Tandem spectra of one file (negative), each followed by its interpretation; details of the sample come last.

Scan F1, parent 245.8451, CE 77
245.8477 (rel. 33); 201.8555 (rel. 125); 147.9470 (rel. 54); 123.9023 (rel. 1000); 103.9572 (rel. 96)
Reads as inorganic or metal-containing ion. Confidence 0.80. Eluted at 15.5 min.

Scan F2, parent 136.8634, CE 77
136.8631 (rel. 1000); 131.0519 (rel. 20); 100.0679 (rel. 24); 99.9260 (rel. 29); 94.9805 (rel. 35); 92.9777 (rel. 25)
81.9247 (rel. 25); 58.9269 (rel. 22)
Reads as inorganic or metal-containing ion. A better scan would help confirm this. Confidence 0.78. Eluted at 15.6 min.

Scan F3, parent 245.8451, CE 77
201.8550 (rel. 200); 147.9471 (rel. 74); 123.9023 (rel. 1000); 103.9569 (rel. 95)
Reads as inorganic or metal-containing ion. Confidence 0.80. Eluted at 14.3 min.

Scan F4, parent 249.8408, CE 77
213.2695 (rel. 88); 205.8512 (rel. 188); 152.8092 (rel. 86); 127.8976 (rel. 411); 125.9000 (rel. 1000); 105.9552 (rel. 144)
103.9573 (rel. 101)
Reads as inorganic or metal-containing ion. Confidence 0.80. Eluted at 14.3 min.

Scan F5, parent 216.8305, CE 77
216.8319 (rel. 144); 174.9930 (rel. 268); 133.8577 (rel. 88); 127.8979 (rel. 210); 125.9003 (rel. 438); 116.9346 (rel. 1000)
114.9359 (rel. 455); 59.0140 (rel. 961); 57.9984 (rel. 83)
Reads as inorganic or metal-containing ion. Confidence 0.80. Eluted at 14.9 min.

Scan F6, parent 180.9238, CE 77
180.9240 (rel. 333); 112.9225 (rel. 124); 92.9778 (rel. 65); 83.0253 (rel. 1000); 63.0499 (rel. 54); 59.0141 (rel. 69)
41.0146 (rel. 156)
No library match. Formula: undetermined. Eluted at 14.4 min.

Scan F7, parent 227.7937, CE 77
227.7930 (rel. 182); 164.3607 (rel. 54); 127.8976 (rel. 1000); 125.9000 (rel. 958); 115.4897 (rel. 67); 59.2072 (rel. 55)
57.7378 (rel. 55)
Reads as inorganic or metal-containing ion. A better scan would help confirm this. Confidence 0.78. Eluted at 14.3 min.

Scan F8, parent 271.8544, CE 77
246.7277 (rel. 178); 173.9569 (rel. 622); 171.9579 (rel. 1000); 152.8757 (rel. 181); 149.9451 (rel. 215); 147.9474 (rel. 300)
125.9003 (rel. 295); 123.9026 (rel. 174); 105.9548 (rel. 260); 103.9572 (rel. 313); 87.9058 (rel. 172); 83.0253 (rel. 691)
Reads as inorganic or metal-containing ion. Confidence 0.80. Eluted at 14.7 min.

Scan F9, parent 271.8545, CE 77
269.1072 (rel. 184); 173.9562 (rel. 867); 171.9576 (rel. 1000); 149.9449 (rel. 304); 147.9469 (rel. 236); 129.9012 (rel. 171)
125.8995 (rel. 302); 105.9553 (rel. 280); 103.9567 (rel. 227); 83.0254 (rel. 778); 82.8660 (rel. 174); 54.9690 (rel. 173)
Reads as inorganic or metal-containing ion. Confidence 0.80. Eluted at 15.2 min.

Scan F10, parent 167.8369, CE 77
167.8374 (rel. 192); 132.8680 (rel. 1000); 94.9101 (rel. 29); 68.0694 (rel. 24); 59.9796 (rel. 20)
Reads as inorganic or metal-containing ion. Confidence 0.65. Eluted at 14.4 min.

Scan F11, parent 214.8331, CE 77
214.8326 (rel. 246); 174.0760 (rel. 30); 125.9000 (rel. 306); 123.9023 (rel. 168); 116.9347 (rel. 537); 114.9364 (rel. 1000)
Reads as inorganic or metal-containing ion. Confidence 0.80. Eluted at 14.4 min.

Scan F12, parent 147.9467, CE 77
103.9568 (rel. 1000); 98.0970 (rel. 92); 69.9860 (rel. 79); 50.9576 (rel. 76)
Reads as inorganic or metal-containing ion. Confidence 0.65. Eluted at 14.5 min.

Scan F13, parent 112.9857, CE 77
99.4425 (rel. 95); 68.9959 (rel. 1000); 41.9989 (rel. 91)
[M-H]- of C2HF3O2; a weak lead is Trifluoroacetic acid, O=C(O)C(F)(F)F or something close to it. Likely class: Carboxylic acids and derivatives. Confidence 0.52. Eluted at 15.0 min.
Peak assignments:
  m/z 68.9959 CF3- (loss of CO2)
Ranked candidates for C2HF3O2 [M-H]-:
  Trifluoroacetic acid, O=C(O)C(F)(F)F (0.49)
  something else (0.51)

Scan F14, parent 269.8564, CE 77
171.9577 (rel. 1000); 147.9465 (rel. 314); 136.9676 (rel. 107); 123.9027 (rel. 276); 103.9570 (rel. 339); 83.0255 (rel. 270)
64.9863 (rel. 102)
Reads as inorganic or metal-containing ion. Confidence 0.80. Eluted at 14.6 min.

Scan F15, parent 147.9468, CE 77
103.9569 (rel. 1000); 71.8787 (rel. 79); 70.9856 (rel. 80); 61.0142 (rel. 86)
Reads as inorganic or metal-containing ion. Confidence 0.65. Eluted at 15.1 min.

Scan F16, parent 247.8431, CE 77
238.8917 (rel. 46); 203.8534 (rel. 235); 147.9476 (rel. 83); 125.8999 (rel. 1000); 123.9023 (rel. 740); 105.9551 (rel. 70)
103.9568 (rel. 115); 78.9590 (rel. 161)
Reads as inorganic or metal-containing ion. Confidence 0.80. Eluted at 14.6 min.

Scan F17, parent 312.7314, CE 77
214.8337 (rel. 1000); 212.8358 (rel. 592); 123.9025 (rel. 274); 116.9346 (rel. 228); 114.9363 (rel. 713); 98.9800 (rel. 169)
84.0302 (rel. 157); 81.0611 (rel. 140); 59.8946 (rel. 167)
Reads as inorganic or metal-containing ion. Confidence 0.80. Eluted at 15.2 min.

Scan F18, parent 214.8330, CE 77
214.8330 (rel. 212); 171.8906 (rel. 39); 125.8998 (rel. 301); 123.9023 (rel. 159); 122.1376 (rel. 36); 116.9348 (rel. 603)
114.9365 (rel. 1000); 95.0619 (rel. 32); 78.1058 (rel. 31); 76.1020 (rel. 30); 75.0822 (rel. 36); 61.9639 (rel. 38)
Reads as inorganic or metal-containing ion. Confidence 0.80. Eluted at 15.4 min.

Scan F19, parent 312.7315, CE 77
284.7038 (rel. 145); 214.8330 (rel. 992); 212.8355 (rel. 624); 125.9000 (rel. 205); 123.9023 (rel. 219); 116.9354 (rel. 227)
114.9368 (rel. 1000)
Reads as inorganic or metal-containing ion. Confidence 0.80. Eluted at 14.8 min.

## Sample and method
Acquired on: Thermo Orbitrap Exploris 240
Run type: blank
Run details: material: Bacterial cells
Title: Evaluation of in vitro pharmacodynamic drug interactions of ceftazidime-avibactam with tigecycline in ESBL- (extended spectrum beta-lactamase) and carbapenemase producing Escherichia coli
